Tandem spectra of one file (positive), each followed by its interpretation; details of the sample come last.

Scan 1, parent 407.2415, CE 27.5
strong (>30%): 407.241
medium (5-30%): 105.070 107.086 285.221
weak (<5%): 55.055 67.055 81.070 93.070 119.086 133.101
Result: Small ions: 133.101 C10H13+, 119.086 C9H11+, 107.086 C8H11+, 105.070 C8H9+, 93.070 C7H9+, 81.070 C6H9+, 67.055 C5H7+.

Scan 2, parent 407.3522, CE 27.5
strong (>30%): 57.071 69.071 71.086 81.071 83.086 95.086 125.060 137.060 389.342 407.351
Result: Losses from the precursor: H2O to 389.342. Small ions: 125.060 C7H9O2+, 95.086 C7H11+, 83.086 C6H11+, 81.071 C6H9+.

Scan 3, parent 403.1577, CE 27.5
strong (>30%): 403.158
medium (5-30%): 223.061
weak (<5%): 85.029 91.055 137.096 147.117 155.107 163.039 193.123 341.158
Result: Small ions: 155.107 C9H15O2+, 137.096 C9H13O+, 91.055 C7H7+, 85.029 C4H5O2+.

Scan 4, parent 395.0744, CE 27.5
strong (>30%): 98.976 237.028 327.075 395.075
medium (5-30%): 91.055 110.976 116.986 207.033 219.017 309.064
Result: Small ions: 91.055 C7H7+.

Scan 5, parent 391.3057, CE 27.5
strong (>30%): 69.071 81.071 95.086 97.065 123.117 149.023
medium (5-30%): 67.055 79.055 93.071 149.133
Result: Small ions: 149.133 C11H17+, 149.023 C8H5O3+, 123.117 C9H15+, 97.065 C6H9O+, 95.086 C7H11+, 93.071 C7H9+, 81.071 C6H9+, 79.055 C6H7+.

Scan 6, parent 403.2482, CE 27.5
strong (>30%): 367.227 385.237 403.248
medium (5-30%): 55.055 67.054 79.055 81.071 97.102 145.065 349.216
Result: The ion is C24H35O5+.
Assigned peaks: m/z 55.055 C4H7+ | m/z 67.054 C5H7+ | m/z 79.055 C6H7+ | m/z 81.071 C6H9+ | m/z 97.102 C7H13+ | m/z 145.065 C10H9O+ | m/z 367.227 C24H31O3+ (loss of 2 H2O) | m/z 403.248 C24H35O5+ precursor

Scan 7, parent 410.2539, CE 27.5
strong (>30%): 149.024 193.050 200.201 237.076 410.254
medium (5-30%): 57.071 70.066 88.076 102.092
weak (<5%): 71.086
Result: Ion C22H36NO6+, likely [M+H]+ of C22H35NO6; structure open.
Possible structures for C22H35NO6 [M+H]+ (probability): CCCCCCCCN(CCO)CCOC(=O)c1ccc(C(=O)OCCO)cc1 (in silico) (16%) | none of these (84%)
Assigned peaks: m/z 57.071 C4H9+ | m/z 70.066 C4H8N+ | m/z 71.086 C5H11+ | m/z 88.076 C4H10NO+ | m/z 102.092 C5H12NO+ | m/z 149.024 C8H5O3+ | m/z 193.050 C10H9O4+ | m/z 200.201 C12H26NO+ | m/z 237.076 C12H13O5+ | m/z 410.254 C22H36NO6+ precursor

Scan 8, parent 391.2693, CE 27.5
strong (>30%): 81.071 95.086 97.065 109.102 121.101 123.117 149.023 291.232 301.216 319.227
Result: Ion C20H39O7+, likely [M+H]+ of C20H38O7; structure open.
Assigned peaks: m/z 81.071 C6H9+ | m/z 95.086 C7H11+ | m/z 97.065 C6H9O+ | m/z 109.102 C8H13+ | m/z 121.101 C9H13+ | m/z 123.117 C9H15+ | m/z 149.023 C8H5O3+ | m/z 291.232 C19H31O2+

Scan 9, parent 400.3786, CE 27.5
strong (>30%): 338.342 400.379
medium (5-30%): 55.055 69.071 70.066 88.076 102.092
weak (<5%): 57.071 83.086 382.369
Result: Ion C24H50NO3+, likely [M+H]+ of C24H49NO3; structure open. Class: Organonitrogen compounds.
Possible structures (probability): CCCCCCCCC=CCCCCCCCCN(CCO)CCOCCO as [M+H]+ (34%) | tris(2-hydroxyethyl)-[(Z)-octadec-9-enyl]azanium, CCCCCCCCC=CCCCCCCCC[N+](CCO)(CCO)CCO as [M]+ (4%) | none of these (62%)
Assigned peaks: m/z 55.055 C4H7+ | m/z 57.071 C4H9+ | m/z 69.071 C5H9+ | m/z 70.066 C4H8N+ | m/z 83.086 C6H11+ | m/z 88.076 C4H10NO+ | m/z 102.092 C5H12NO+ | m/z 382.369 C24H48NO2+ (loss of H2O) | m/z 400.379 C24H50NO3+ precursor

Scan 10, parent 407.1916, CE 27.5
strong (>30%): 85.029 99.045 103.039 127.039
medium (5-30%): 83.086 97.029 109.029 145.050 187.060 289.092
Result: Ion C18H31O10+, likely [M+H]+ of C18H30O10; structure open.
Assigned peaks: m/z 83.086 C6H11+ | m/z 85.029 C4H5O2+ | m/z 97.029 C5H5O2+ | m/z 99.045 C5H7O2+ | m/z 103.039 C4H7O3+ | m/z 109.029 C6H5O2+ | m/z 127.039 C6H7O3+ | m/z 145.050 C6H9O4+ | m/z 187.060 C8H11O5+

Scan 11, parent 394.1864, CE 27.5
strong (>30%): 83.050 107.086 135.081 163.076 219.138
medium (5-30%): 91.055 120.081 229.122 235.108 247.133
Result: Tentative composition C20H28NO7+.
Assigned peaks: m/z 83.050 C5H7O+ | m/z 91.055 C7H7+ | m/z 107.086 C8H11+ | m/z 135.081 C9H11O+ | m/z 163.076 C10H11O2+ | m/z 219.138 C14H19O2+ | m/z 229.122 C15H17O2+ | m/z 247.133 C15H19O3+

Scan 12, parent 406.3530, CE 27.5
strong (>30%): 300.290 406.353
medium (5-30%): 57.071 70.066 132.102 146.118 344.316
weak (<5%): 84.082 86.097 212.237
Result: Tentatively CCCCCCCCCCCCN(CCOCCO)CCOCCOCCO or a related isomer (C22H47NO5, [M+H]+). Class: Organonitrogen compounds.
Possible structures for C22H47NO5 [M+H]+ (probability): CCCCCCCCCCCCN(CCOCCO)CCOCCOCCO (70%) | CCCCCCCCCCCCN(CCO)CCOCCOCCOCCO (3%) | none of these (27%)
Assigned peaks: m/z 57.071 C4H9+ | m/z 70.066 C4H8N+ | m/z 84.082 C5H10N+ | m/z 86.097 C5H12N+ | m/z 132.102 C6H14NO2+ | m/z 146.118 C7H16NO2+ | m/z 212.237 C14H30N+ | m/z 300.290 C18H38NO2+ | m/z 344.316 C20H42NO3+ (loss of C2H6O2) | m/z 406.353 C22H48NO5+ precursor

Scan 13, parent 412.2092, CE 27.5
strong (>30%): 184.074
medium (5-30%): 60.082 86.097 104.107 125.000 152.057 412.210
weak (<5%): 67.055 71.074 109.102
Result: A weak lead: LPC 9:1;O, C17H34NO8P, [M+H]+.
Assigned peaks: m/z 60.082 C3H10N+ | m/z 86.097 C5H12N+ | m/z 104.107 C5H14NO+ | m/z 125.000 C2H6O4P+ | m/z 152.057 C4H10NO5+ | m/z 184.074 C5H15NO4P+ | m/z 412.210 C17H35NO8P+ precursor

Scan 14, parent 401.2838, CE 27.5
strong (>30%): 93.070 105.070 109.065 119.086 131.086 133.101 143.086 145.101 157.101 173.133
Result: Ranked ion formulas (unconfirmed): C29H37O+, score 0.89. If C29H37O+: peaks explained: 173.133 C13H17+, 157.101 C12H13+, 145.101 C11H13+, 143.086 C11H11+, 133.101 C10H13+, 131.086 C10H11+, 119.086 C9H11+, 109.065 C7H9O+, 105.070 C8H9+, 93.070 C7H9+.

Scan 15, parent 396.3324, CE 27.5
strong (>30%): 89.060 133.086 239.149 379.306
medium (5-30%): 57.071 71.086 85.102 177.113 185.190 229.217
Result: Tentatively 2-[2-[2-[2-(2-decoxyethoxy)ethoxy]ethoxy]ethoxy]ethanol, CCCCCCCCCCOCCOCCOCCOCCOCCO or a related isomer (C20H42O6, [M+NH4]+).
Possible structures for C20H42O6 [M+NH4]+ (probability): 2-[2-[2-[2-(2-decoxyethoxy)ethoxy]ethoxy]ethoxy]ethanol, CCCCCCCCCCOCCOCCOCCOCCOCCO (53%) | CCCCC(C)CCCCOCCOCCOCCOCCOCCO (6%) | CCCCCCC(C)CCOCCOCCOCCOCCOCCO (5%) | CC(C)CCCCCCCOCCOCCOCCOCCOCCO (4%) | CCCCCC(C)CCCOCCOCCOCCOCCOCCO (4%) | none of these (28%)
Assigned peaks: m/z 57.071 C4H9+ | m/z 71.086 C5H11+ | m/z 85.102 C6H13+ | m/z 89.060 C4H9O2+ | m/z 133.086 C6H13O3+ | m/z 177.113 C8H17O4+ | m/z 185.190 C12H25O+ | m/z 239.149 C10H23O6+ | m/z 379.306 C20H43O6+ (loss of NH3)

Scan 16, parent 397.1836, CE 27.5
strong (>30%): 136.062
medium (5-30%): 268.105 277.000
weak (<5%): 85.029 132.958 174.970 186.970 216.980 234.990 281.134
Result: Ion C16H25N6O6+, likely [M+H]+ of C16H24N6O6; structure open.
Assigned peaks: m/z 136.062 C5H6N5+ | m/z 268.105 C10H14N5O4+

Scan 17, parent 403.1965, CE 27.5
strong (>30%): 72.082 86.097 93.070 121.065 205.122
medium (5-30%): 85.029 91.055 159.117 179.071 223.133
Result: Losses from the precursor: C6H12O6 to 223.133. Small ions: 159.117 C12H15+, 121.065 C8H9O+, 93.070 C7H9+, 91.055 C7H7+, 86.097 C5H12N+, 85.029 C4H5O2+.

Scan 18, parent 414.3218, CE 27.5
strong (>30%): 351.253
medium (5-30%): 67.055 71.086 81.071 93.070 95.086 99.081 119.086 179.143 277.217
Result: Ion C23H44NO5+, likely [M+NH4]+ of C23H40O5; structure open.
Assigned peaks: m/z 67.055 C5H7+ | m/z 71.086 C5H11+ | m/z 81.071 C6H9+ | m/z 93.070 C7H9+ | m/z 95.086 C7H11+ | m/z 99.081 C6H11O+ | m/z 119.086 C9H11+ | m/z 179.143 C12H19O+ | m/z 351.253 C21H35O4+ (loss of C2H9NO)

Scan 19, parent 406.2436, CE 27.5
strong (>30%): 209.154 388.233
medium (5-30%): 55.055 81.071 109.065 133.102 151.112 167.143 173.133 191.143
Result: Ion C19H36NO8+, likely [M+H]+ of C19H35NO8; structure open.
Possible structures (probability): CC(=O)CCC1=C(C)C(OC2OC(CO)C(O)C(O)C2O)C(O)CC1(C)C as [M+NH4]+ (6%) | O=C(O)CCCCCCCCCCCC(=O)NC1OC(CO)C(O)C(O)C1O as [M+H]+ (4%) | none of these (90%)
Assigned peaks: m/z 55.055 C4H7+ | m/z 81.071 C6H9+ | m/z 109.065 C7H9O+ | m/z 133.102 C10H13+ | m/z 151.112 C10H15O+ | m/z 167.143 C11H19O+ | m/z 173.133 C13H17+ | m/z 191.143 C13H19O+ | m/z 209.154 C13H21O2+

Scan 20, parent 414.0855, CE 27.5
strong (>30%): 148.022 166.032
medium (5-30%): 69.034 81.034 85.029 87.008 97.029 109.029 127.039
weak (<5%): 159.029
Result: Ranked ion formulas (unconfirmed): C17H20NO9S+, score 0.88. If C17H20NO9S+: fragment formulas: 166.032 C8H8NOS+, 159.029 C6H7O5+, 127.039 C6H7O3+, 109.029 C6H5O2+, 97.029 C5H5O2+, 87.008 C3H3O3+, 85.029 C4H5O2+, 81.034 C5H5O+, 69.034 C4H5O+.

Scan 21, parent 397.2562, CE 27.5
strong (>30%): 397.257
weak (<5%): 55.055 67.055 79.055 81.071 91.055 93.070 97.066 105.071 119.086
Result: Ranked ion formulas (unconfirmed): C20H38NaO6+, score 0.12. Small ions: 119.086 C9H11+, 105.071 C8H9+, 97.066 C6H9O+, 93.070 C7H9+, 91.055 C7H7+, 81.071 C6H9+, 79.055 C6H7+.

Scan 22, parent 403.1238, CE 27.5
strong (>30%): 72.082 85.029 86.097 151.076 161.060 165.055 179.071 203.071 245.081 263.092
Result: Small ions: 86.097 C5H12N+, 85.029 C4H5O2+.

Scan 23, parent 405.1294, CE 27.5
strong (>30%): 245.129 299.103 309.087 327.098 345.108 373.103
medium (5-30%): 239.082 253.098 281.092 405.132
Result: Ion C19H21N2O8+, likely [M+H]+ of C19H20N2O8; structure open.
Assigned peaks: m/z 239.082 C14H11N2O2+ | m/z 245.129 C14H17N2O2+ | m/z 253.098 C15H13N2O2+ | m/z 309.087 C17H13N2O4+ (loss of C2H8O4) | m/z 327.098 C17H15N2O5+ (loss of C2H6O3) | m/z 345.108 C17H17N2O6+ (loss of C2H4O2) | m/z 405.132 C19H21N2O8+ precursor

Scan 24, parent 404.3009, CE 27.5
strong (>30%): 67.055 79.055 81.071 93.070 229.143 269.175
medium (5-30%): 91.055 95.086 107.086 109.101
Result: Ion C21H42NO6+, likely [M+NH4]+ of C21H38O6; structure open.
Assigned peaks: m/z 67.055 C5H7+ | m/z 79.055 C6H7+ | m/z 81.071 C6H9+ | m/z 91.055 C7H7+ | m/z 93.070 C7H9+ | m/z 95.086 C7H11+ | m/z 107.086 C8H11+ | m/z 109.101 C8H13+

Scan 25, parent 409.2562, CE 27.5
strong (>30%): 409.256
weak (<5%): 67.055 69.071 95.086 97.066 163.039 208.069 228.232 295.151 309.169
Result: Tentative composition C21H38NaO6+.
Assigned peaks: m/z 67.055 C5H7+ | m/z 69.071 C5H9+ | m/z 95.086 C7H11+ | m/z 97.066 C6H9O+ | m/z 163.039 C9H7O3+ | m/z 309.169 C15H26NaO5+ | m/z 409.256 C21H38NaO6+ precursor

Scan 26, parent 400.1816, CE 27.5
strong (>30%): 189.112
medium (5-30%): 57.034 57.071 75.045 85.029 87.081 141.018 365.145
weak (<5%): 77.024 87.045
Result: Ion C15H30NO11+, likely [M+NH4]+ of C15H26O11; structure open.
Possible structures for C15H26O11 [M+NH4]+ (probability): COC1C(C)OC(OC2C(C(=O)O)OC(O)C(O)C2O)C(OC)C1OC (15%) | COC(=O)C1OC(O)C(O)C(O)C1OC1OC(C)C(OC)C(O)C1OC (8%) | COC1OC(C(=O)O)C(OC2OC(CO)C(O)C(OC)C2C)C(O)C1O (6%) | CCCOC1OC(C(=O)O)C(OC2OC(C(C)O)C(O)C2O)C(O)C1O (5%) | none of these (66%)
Assigned peaks: m/z 57.034 C3H5O+ | m/z 57.071 C4H9+ | m/z 75.045 C3H7O2+ | m/z 85.029 C4H5O2+ | m/z 87.081 C5H11O+ | m/z 141.018 C6H5O4+ | m/z 189.112 C9H17O4+ | m/z 365.145 C15H25O10+ (loss of H2O + NH3)

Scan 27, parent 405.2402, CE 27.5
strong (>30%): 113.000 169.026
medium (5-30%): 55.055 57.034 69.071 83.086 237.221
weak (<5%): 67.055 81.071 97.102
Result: Ranked ion formulas (unconfirmed): C20H38O6P+, score 0.44. Small ions: 83.086 C6H11+.

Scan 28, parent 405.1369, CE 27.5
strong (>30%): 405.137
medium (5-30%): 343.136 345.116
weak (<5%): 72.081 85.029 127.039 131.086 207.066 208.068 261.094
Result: Small ions: 131.086 C10H11+, 127.039 C6H7O3+, 85.029 C4H5O2+, 72.081 C4H10N+.

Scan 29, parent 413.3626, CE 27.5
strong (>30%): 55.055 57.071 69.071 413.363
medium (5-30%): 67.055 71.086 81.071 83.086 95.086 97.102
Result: The ion is C25H49O4+.
Assigned peaks: m/z 55.055 C4H7+ | m/z 57.071 C4H9+ | m/z 67.055 C5H7+ | m/z 69.071 C5H9+ | m/z 71.086 C5H11+ | m/z 81.071 C6H9+ | m/z 83.086 C6H11+ | m/z 95.086 C7H11+ | m/z 97.102 C7H13+ | m/z 413.363 C25H49O4+ precursor

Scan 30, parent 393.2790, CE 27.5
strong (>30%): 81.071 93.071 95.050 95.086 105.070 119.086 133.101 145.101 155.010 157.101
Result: Ion C27H37O2+, likely [M+H]+ of C27H36O2; structure open. Class: Prenol lipids.
Possible structures for C27H36O2 [M+H]+ (probability): 3-hydroxy-10'-apo-alpha-carotenal, CC(C=CC=O)=CC=CC=C(C)C=CC=C(C)C=CC1C(C)=CC(O)CC1(C)C (37%) | none of these (63%)
Assigned peaks: m/z 81.071 C6H9+ | m/z 93.071 C7H9+ | m/z 95.050 C6H7O+ | m/z 95.086 C7H11+ | m/z 105.070 C8H9+ | m/z 119.086 C9H11+ | m/z 133.101 C10H13+ | m/z 145.101 C11H13+ | m/z 157.101 C12H13+

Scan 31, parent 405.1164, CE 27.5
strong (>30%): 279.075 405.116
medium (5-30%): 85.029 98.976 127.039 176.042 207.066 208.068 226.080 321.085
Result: Small ions: 127.039 C6H7O3+, 85.029 C4H5O2+.

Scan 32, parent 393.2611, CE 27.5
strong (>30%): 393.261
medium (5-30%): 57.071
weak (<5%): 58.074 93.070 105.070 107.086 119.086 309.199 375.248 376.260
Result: Tentative composition C21H38NaO5+.
Assigned peaks: m/z 57.071 C4H9+ | m/z 93.070 C7H9+ | m/z 105.070 C8H9+ | m/z 107.086 C8H11+ | m/z 119.086 C9H11+ | m/z 393.261 C21H38NaO5+ precursor

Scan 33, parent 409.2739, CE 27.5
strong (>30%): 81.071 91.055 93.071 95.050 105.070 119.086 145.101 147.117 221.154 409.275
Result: Ion C27H37O3+, likely [M+H]+ of C27H36O3; structure open.
Possible structures for C27H36O3 [M+H]+ (probability): Apo-10'-violaxanthal, CC(C=CC=O)=CC=CC=C(C)C=CC=C(C)C=CC12OC1(C)CC(O)CC2(C)C (23%) | CC(C=CC=O)=CC=CC=C(C)C=CC=C(C)C1C=C2C(C)(C)CC(O)CC2(C)O1 (in silico) (5%) | CC(=O)CCCC(C)(C)C(=O)C=CC(C)=CC=CC(C)=CC=CC=C(C)C=CC=O (3%) | none of these (69%)
Assigned peaks: m/z 81.071 C6H9+ | m/z 91.055 C7H7+ | m/z 93.071 C7H9+ | m/z 95.050 C6H7O+ | m/z 105.070 C8H9+ | m/z 119.086 C9H11+ | m/z 145.101 C11H13+ | m/z 147.117 C11H15+ | m/z 221.154 C14H21O2+ | m/z 409.275 C27H37O3+ precursor

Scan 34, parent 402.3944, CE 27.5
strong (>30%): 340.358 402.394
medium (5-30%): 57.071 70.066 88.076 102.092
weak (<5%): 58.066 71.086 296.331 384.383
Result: Tentatively 2-[2-(2-hydroxyethoxy)ethyl-octadecylamino]ethanol, CCCCCCCCCCCCCCCCCCN(CCO)CCOCCO or a related isomer (C24H51NO3, [M+H]+).
Possible structures for C24H51NO3 [M+H]+ (probability): 2-[2-(2-hydroxyethoxy)ethyl-octadecylamino]ethanol, CCCCCCCCCCCCCCCCCCN(CCO)CCOCCO (64%) | none of these (36%)
Assigned peaks: m/z 57.071 C4H9+ | m/z 58.066 C3H8N+ | m/z 70.066 C4H8N+ | m/z 71.086 C5H11+ | m/z 88.076 C4H10NO+ | m/z 102.092 C5H12NO+ | m/z 340.358 C22H46NO+ (loss of C2H6O2) | m/z 402.394 C24H52NO3+ precursor

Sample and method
Source given for the study: Canna indica
Acquired on: Q Exactive
Study: Reference metabolome of Canna indica, several tissues, redundant spectra removed
